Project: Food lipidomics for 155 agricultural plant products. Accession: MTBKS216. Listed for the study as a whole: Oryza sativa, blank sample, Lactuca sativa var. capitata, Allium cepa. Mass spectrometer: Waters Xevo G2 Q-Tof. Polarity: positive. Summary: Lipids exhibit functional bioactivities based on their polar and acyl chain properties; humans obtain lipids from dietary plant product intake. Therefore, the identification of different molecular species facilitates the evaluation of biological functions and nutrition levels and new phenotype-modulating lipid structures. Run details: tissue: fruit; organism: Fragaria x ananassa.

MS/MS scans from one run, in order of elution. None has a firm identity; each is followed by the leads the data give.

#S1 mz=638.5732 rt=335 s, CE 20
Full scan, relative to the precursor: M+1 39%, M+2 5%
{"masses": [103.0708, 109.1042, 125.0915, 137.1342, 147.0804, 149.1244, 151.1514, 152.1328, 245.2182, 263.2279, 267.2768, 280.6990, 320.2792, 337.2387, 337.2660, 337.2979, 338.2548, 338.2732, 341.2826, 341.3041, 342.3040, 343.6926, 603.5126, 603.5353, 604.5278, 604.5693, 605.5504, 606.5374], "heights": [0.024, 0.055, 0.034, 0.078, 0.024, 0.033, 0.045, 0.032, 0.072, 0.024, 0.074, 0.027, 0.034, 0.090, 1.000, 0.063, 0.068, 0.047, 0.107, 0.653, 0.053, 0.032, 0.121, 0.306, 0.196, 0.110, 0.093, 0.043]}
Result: Ion formula probably C39H76NO5+. Likely class: Glycerolipids. (p = 0.76).
Peaks: 137.1342: C10H17+ | 337.2387: C20H33O4+ | 341.2826: C24H37O+ | 341.3041: C21H41O3+ | 342.3040: C20H40NO3+ | 603.5353: C39H71O4+ loss of H2O + NH3 | 604.5278: C38H70NO4+ loss of CH6O

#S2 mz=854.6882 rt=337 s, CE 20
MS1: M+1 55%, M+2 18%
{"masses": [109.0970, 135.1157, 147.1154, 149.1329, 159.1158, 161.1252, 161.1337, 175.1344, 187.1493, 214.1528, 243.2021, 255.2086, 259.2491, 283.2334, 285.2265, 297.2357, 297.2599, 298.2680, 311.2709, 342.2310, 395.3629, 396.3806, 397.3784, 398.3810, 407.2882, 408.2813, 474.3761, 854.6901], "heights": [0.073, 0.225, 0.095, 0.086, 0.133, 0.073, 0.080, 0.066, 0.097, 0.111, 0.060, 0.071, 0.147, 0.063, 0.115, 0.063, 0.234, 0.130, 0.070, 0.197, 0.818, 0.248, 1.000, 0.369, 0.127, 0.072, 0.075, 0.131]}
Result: Ion formula probably C53H92NO7+. Likely class: Steroids and steroid derivatives. (p = 0.76).
Peaks: 135.1157: C10H15+ | 147.1154: C11H15+ | 149.1329: C11H17+ | 159.1158: C12H15+ | 161.1337: C12H17+ | 175.1344: C9H19O3+ | 187.1493: C14H19+ | 255.2086: C19H27+ | 297.2599: C22H33+ | 311.2709: C23H35+ | 342.2310: C18H32NO5+ | 395.3629: C29H47+ | 396.3806: C25H50NO2+ | 397.3784: C29H49+ | 474.3761: C26H52NO6+ | 854.6901: precursor

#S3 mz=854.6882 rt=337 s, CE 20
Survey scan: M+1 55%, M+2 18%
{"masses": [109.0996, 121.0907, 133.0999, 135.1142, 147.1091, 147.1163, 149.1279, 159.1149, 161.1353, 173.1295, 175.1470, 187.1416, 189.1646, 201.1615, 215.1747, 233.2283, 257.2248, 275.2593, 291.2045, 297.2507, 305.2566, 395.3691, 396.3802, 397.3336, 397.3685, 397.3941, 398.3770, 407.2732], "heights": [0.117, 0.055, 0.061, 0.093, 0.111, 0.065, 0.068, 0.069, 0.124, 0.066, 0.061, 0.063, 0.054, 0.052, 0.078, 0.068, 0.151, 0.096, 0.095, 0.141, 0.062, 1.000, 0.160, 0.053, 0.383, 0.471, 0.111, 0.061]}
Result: Ion formula probably C53H92NO7+. (p = 0.59).
Peaks: 109.0996: C8H13+ | 133.0999: C10H13+ | 147.1163: C11H15+ | 159.1149: C12H15+ | 175.1470: C13H19+ | 189.1646: C14H21+ | 201.1615: C15H21+ | 233.2283: C17H29+ | 257.2248: C19H29+ | 275.2593: C16H35O3+ | 395.3691: C29H47+ | 396.3802: C25H50NO2+ | 397.3336: C24H45O4+ | 397.3685: C25H49O3+ | 398.3770: C28H48N+ | 407.2732: C31H35+

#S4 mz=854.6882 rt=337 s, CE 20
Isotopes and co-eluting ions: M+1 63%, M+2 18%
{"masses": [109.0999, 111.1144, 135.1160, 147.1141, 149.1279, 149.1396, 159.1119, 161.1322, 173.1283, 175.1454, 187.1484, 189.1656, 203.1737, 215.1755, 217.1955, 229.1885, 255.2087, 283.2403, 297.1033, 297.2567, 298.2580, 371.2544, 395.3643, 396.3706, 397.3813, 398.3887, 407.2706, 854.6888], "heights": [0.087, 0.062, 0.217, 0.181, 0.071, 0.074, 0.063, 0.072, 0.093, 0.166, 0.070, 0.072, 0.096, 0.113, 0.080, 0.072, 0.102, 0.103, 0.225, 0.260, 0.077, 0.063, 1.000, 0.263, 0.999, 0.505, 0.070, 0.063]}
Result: Tentatively CCCCCCC=CCC=CCCCCCCCC(=O)OCC1OC(OC2CCC3(C)C(=CCC4C3CCC3(C)C(C(C)C=CC(C)C(C)C)CCC43)C2)C(O)C(O)C1O or a related isomer (C53H88O7, [M+NH4]+). Likely class: Steroids and steroid derivatives. (p = 0.50).
Peaks: 109.0999: C8H13+ | 135.1160: C10H15+ | 161.1322: C12H17+ | 187.1484: C14H19+ | 189.1656: C14H21+ | 217.1955: C16H25+ | 255.2087: C19H27+ | 283.2403: C21H31+ | 297.2567: C22H33+ | 371.2544: C24H35O3+ | 395.3643: C29H47+ | 397.3813: C29H49+ | 407.2706: C31H35+ | 854.6888: precursor

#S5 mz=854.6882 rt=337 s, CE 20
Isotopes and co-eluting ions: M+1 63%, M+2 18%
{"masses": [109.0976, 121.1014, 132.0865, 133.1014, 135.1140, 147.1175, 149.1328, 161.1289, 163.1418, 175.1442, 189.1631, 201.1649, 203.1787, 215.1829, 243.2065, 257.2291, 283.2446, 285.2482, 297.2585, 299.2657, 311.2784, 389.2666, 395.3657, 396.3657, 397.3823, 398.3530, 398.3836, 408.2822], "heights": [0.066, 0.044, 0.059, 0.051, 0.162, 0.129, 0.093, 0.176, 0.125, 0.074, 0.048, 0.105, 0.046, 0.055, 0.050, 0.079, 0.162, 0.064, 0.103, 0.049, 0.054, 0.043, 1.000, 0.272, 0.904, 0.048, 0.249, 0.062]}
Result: Ion formula probably C53H92NO7+. Likely class: Steroids and steroid derivatives. (p = 0.80).
Peaks: 121.1014: C9H13+ | 133.1014: C10H13+ | 147.1175: C11H15+ | 149.1328: C11H17+ | 189.1631: C14H21+ | 201.1649: C15H21+ | 203.1787: C15H23+ | 257.2291: C19H29+ | 283.2446: C21H31+ | 297.2585: C22H33+ | 389.2666: C24H37O4+ | 395.3657: C29H47+ | 396.3657: C28H46N+ | 397.3823: C29H49+

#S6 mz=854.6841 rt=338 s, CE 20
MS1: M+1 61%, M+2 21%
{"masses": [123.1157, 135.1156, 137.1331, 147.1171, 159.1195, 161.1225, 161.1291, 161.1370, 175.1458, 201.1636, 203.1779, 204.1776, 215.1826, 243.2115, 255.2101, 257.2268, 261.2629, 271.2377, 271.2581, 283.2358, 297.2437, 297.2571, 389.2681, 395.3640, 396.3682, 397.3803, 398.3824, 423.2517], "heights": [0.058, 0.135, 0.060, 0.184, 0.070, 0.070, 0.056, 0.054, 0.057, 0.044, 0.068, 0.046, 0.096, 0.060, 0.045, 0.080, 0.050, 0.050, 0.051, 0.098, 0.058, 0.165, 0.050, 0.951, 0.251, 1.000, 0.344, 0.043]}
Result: Ion formula probably C53H92NO7+. Likely class: Steroids and steroid derivatives. This scan alone may not settle the call. (p = 0.87).
Peaks: 123.1157: C9H15+ | 135.1156: C10H15+ | 137.1331: C10H17+ | 147.1171: C11H15+ | 201.1636: C15H21+ | 203.1779: C15H23+ | 243.2115: C18H27+ | 255.2101: C19H27+ | 257.2268: C19H29+ | 297.2437: C18H33O3+ | 297.2571: C22H33+ | 389.2681: C24H37O4+ | 395.3640: C29H47+ | 397.3803: C29H49+ | 423.2517: C27H35O4+

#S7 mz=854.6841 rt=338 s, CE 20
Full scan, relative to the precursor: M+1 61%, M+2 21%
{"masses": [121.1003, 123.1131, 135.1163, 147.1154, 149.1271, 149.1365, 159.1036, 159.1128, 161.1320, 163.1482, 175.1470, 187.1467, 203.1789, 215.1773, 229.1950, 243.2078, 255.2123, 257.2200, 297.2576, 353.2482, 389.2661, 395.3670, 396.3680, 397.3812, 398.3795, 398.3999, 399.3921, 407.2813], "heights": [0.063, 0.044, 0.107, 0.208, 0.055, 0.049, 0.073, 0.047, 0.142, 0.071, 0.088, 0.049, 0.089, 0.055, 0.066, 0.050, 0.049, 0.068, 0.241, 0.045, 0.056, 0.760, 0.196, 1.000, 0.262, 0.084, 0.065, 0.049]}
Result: Ion formula C53H92NO7+; adduct and structure open. This scan alone may not settle the call. (p = 0.94).
Peaks: 121.1003: C9H13+ | 135.1163: C10H15+ | 147.1154: C11H15+ | 161.1320: C12H17+ | 163.1482: C12H19+ | 175.1470: C13H19+ | 187.1467: C14H19+ | 203.1789: C15H23+ | 215.1773: C16H23+ | 229.1950: C17H25+ | 255.2123: C19H27+ | 297.2576: C22H33+ | 353.2482: C24H33O2+ | 389.2661: C24H37O4+ | 395.3670: C29H47+ | 397.3812: C29H49+ | 398.3795: C28H48N+ | 398.3999: C25H52NO2+ | 407.2813: C24H39O5+

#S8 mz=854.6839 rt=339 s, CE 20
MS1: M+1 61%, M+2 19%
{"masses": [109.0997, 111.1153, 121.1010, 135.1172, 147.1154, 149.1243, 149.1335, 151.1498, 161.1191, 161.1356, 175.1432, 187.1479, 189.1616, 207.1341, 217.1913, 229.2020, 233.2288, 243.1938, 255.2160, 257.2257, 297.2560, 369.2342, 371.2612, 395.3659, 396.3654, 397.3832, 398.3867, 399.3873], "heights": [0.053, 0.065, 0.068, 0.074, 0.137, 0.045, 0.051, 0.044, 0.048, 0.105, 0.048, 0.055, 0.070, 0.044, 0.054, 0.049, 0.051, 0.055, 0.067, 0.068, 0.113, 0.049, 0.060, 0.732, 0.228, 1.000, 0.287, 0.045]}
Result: Ion formula probably C53H92NO7+. Likely class: Steroids and steroid derivatives. (p = 0.87).
Peaks: 109.0997: C8H13+ | 111.1153: C8H15+ | 121.1010: C9H13+ | 135.1172: C10H15+ | 147.1154: C11H15+ | 149.1335: C11H17+ | 151.1498: C11H19+ | 187.1479: C14H19+ | 189.1616: C14H21+ | 233.2288: C17H29+ | 243.1938: C14H27O3+ | 257.2257: C19H29+ | 297.2560: C22H33+ | 395.3659: C29H47+ | 396.3654: C28H46N+ | 397.3832: C29H49+

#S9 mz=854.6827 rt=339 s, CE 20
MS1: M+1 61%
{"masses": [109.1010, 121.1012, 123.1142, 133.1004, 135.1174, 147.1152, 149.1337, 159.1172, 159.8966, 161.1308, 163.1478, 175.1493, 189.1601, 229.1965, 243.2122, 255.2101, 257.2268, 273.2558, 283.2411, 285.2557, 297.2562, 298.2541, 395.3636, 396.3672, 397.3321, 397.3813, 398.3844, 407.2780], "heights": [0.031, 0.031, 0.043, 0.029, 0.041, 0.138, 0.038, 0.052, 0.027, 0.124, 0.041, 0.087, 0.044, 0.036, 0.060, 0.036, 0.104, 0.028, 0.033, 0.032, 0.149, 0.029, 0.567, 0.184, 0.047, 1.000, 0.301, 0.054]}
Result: Tentatively CC=C(CCC(C)C1CCC2C3CC=C4CC(OC5OC(COC(=O)CCCCCCCC=CCC=CCCCCC)C(O)C(O)C5O)CCC4(C)C3CCC12C)C(C)C or a related isomer (C53H88O7, [M+NH4]+). Likely class: Steroids and steroid derivatives. (p = 0.52).
Peaks: 135.1174: C10H15+ | 147.1152: C11H15+ | 159.1172: C12H15+ | 161.1308: C12H17+ | 163.1478: C12H19+ | 175.1493: C13H19+ | 243.2122: C18H27+ | 257.2268: C19H29+ | 297.2562: C22H33+ | 395.3636: C29H47+ | 397.3321: C24H45O4+ | 397.3813: C29H49+

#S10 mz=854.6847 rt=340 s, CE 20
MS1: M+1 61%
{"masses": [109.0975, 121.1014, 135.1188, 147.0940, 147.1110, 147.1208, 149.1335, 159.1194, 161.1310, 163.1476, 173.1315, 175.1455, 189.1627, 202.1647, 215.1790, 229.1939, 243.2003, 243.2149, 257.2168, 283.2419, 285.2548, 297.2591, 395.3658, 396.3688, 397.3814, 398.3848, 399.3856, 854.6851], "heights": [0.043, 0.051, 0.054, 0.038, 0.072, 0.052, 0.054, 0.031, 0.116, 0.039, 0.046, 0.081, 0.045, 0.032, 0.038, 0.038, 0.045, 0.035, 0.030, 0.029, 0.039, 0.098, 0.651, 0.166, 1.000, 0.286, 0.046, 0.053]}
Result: Tentatively CC=C(CCC(C)C1CCC2C3CC=C4CC(OC5OC(COC(=O)CCCCCCCC=CCC=CCCCCC)C(O)C(O)C5O)CCC4(C)C3CCC12C)C(C)C or a related isomer (C53H88O7, [M+NH4]+). Likely class: Steroids and steroid derivatives. (p = 0.52).
Peaks: 121.1014: C9H13+ | 135.1188: C10H15+ | 149.1335: C11H17+ | 161.1310: C12H17+ | 173.1315: C13H17+ | 189.1627: C14H21+ | 297.2591: C22H33+ | 395.3658: C29H47+ | 397.3814: C29H49+ | 854.6851: precursor

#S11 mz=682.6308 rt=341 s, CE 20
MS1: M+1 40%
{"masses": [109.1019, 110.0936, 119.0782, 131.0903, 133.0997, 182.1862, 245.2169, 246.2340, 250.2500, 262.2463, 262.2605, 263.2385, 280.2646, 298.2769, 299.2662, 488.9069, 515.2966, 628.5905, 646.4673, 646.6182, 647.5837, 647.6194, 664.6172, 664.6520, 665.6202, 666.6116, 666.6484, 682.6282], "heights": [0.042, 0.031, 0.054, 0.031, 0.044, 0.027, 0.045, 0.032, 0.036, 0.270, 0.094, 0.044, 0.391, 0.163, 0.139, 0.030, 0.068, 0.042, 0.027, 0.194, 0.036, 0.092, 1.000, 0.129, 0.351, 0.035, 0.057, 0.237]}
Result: Ion C42H84NO5+, likely [M+H]+ of C42H83NO5; structure open. Likely class: Sphingolipids. (p = 0.78).
Peaks: 109.1019: C8H13+ | 133.0997: C10H13+ | 263.2385: C18H31O+ | 280.2646: C18H34NO+ | 298.2769: C18H36NO2+ | 628.5905: C38H78NO5+ loss of C4H6 | 646.6182: C42H80NO3+ loss of 2 H2O | 664.6172: C42H82NO4+ loss of H2O | 682.6282: precursor

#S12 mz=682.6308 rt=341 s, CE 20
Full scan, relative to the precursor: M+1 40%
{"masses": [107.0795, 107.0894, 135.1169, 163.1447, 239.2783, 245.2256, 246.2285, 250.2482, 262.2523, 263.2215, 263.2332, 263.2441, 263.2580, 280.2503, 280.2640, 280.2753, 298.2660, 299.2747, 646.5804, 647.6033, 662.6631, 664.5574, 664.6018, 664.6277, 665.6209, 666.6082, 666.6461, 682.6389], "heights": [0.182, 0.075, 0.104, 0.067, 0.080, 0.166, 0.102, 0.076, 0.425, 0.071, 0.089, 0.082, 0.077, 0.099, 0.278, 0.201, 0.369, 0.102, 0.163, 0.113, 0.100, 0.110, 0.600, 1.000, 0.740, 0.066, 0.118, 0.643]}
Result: Ion formula probably C42H84NO5+. Likely class: Sphingolipids. (p = 0.59).
Peaks: 135.1169: C10H15+ | 245.2256: C18H29+ | 262.2523: C18H32N+ | 263.2215: C14H31O4+ | 280.2640: C18H34NO+ | 299.2747: C22H35+ | 647.6033: C42H79O4+ loss of H2O + NH3 | 664.6277: C42H82NO4+ loss of H2O | 682.6389: precursor

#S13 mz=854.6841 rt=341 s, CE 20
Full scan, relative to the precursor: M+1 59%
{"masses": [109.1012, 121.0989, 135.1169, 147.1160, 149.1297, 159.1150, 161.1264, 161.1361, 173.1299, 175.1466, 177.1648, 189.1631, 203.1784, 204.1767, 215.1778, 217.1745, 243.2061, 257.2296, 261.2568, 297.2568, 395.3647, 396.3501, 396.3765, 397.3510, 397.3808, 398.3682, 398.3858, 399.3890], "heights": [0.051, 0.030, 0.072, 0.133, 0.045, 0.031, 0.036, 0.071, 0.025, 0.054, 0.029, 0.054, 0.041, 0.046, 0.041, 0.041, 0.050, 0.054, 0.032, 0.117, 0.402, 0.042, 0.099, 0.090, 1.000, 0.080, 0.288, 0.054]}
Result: Tentatively CC=C(CCC(C)C1CCC2C3CC=C4CC(OC5OC(COC(=O)CCCCCCCC=CCC=CCCCCC)C(O)C(O)C5O)CCC4(C)C3CCC12C)C(C)C or a related isomer (C53H88O7, [M+NH4]+). Likely class: Steroids and steroid derivatives. (p = 0.51).
Peaks: 109.1012: C8H13+ | 135.1169: C10H15+ | 147.1160: C11H15+ | 175.1466: C13H19+ | 189.1631: C14H21+ | 203.1784: C15H23+ | 204.1767: C14H22N+ | 215.1778: C16H23+ | 297.2568: C22H33+ | 395.3647: C29H47+ | 396.3501: C24H46NO3+ | 397.3510: C28H45O+ | 397.3808: C29H49+

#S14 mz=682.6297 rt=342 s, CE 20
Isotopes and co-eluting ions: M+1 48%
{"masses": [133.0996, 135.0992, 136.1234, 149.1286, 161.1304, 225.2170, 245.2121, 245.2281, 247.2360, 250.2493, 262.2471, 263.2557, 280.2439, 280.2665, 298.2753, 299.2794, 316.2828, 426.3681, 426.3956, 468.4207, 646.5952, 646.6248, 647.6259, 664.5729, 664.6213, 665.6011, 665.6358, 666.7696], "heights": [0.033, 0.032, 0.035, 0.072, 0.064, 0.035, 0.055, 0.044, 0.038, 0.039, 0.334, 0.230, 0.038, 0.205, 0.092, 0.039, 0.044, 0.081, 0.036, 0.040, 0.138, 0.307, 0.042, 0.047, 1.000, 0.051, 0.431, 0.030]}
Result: Ion formula probably C42H84NO5+. Likely class: Sphingolipids. (p = 0.80).
Peaks: 245.2121: C14H29O3+ | 245.2281: C18H29+ | 280.2665: C18H34NO+ | 298.2753: C18H36NO2+ | 316.2828: C18H38NO3+ | 664.6213: C42H82NO4+ loss of H2O | 665.6011: C42H81O5+ loss of NH3

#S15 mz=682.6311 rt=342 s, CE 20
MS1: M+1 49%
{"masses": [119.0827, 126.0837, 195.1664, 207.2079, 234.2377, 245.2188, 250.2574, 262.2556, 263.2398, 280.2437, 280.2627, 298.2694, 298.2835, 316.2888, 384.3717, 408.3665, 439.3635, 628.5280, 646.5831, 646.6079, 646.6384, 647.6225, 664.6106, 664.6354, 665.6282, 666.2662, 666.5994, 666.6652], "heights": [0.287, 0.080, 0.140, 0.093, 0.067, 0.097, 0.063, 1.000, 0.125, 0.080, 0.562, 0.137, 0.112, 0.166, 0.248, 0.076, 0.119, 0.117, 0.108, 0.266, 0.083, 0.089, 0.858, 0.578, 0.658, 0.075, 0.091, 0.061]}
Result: Tentatively the lipid Cer 42:1;O4 (C42H83NO5, [M+H]+). (p = 0.56).
Peaks: 262.2556: C18H32N+ | 263.2398: C18H31O+ | 280.2627: C18H34NO+ | 646.6079: C42H80NO3+ loss of 2 H2O | 666.5994: C41H80NO5+ loss of CH4

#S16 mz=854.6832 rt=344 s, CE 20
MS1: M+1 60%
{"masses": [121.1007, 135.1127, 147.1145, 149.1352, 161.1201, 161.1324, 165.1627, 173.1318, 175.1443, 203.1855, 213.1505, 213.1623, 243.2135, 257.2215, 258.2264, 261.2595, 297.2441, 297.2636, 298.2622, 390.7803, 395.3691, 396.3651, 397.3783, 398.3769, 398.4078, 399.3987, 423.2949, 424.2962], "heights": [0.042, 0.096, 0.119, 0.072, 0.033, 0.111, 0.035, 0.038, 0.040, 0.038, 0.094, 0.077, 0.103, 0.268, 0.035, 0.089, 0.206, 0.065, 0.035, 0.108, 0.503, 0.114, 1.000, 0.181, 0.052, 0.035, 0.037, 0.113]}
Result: Likely CCCCCC=CCC=CCCCCCCCC(=O)OCC1OC(OC2CCC3(C)C(=CCC4C3CCC3(C)C(C(C)C=CC(CC)C(C)C)CCC43)C2)C(O)C(O)C1O or a close isomer (C53H88O7, [M+NH4]+). Likely class: Steroids and steroid derivatives. (p = 0.82).
Peaks: 121.1007: C9H13+ | 161.1324: C12H17+ | 213.1505: C12H21O3+ | 213.1623: C16H21+ | 243.2135: C18H27+ | 261.2595: C19H33+ | 297.2441: C18H33O3+ | 395.3691: C29H47+ | 396.3651: C28H46N+ | 397.3783: C29H49+ | 398.3769: C28H48N+

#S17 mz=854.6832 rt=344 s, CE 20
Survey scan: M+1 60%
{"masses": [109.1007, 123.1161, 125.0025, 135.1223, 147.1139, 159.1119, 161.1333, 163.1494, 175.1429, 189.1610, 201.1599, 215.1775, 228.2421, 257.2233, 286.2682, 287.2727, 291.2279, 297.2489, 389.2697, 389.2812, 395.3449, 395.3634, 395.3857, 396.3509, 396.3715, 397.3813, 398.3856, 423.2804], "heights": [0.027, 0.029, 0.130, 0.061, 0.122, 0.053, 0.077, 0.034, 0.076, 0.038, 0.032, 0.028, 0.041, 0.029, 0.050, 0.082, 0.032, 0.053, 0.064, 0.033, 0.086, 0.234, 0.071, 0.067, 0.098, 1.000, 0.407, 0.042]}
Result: Ion C53H92NO7+, likely [M+NH4]+ of C53H88O7; structure open. Likely class: Steroids and steroid derivatives. (p = 0.88).
Peaks: 161.1333: C12H17+ | 287.2727: C21H35+ | 389.2697: C24H37O4+ | 395.3634: C29H47+ | 395.3857: C26H51O2+ | 396.3509: C24H46NO3+ | 397.3813: C29H49+
Chance of each structure for C53H88O7 [M+NH4]+: CCCCCC=CCC=CCC=CCCCCC(=O)OCC1OC(OC2CCC3(C)C(=CCC4C3CCC3(C)C(C(C)CCC(CC)C(C)C)CCC43)C2)C(O)C(O)C1O (in silico): 15% | something else: 85%

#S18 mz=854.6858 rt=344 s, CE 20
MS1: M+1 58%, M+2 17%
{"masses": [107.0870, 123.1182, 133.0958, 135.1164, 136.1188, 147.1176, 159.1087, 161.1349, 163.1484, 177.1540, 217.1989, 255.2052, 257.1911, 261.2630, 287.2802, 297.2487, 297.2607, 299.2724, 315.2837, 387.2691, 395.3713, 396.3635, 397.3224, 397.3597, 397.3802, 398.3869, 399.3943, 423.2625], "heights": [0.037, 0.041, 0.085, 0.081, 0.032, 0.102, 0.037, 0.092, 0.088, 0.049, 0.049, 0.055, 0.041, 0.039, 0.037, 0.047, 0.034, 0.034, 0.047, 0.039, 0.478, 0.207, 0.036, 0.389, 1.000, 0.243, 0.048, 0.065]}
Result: Ion formula probably C53H92NO7+. Likely class: Steroids and steroid derivatives. (p = 0.79).
Peaks: 123.1182: C9H15+ | 135.1164: C10H15+ | 147.1176: C11H15+ | 163.1484: C12H19+ | 257.1911: C18H25O+ | 395.3713: C29H47+ | 396.3635: C28H46N+ | 397.3802: C29H49+ | 399.3943: C29H51+

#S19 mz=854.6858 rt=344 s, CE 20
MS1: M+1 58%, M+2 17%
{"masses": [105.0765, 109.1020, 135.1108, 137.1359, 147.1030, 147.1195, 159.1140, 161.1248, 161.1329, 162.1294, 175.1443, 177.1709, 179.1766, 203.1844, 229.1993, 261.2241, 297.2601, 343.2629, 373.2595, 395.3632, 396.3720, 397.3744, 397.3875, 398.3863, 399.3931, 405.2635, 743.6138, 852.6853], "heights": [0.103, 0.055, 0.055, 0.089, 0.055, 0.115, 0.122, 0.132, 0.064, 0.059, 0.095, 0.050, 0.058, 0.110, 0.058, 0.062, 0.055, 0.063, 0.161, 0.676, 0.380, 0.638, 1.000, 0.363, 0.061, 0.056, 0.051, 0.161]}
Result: Ion formula probably C53H92NO7+. Likely class: Steroids and steroid derivatives. (p = 0.76).
Peaks: 109.1020: C8H13+ | 147.1030: C7H15O3+ | 161.1329: C12H17+ | 261.2241: C18H29O+ | 297.2601: C22H33+ | 343.2629: C23H35O2+ | 373.2595: C20H37O6+ | 395.3632: C29H47+ | 397.3875: C29H49+ | 405.2635: C24H37O5+ | 743.6138: C47H83O6+
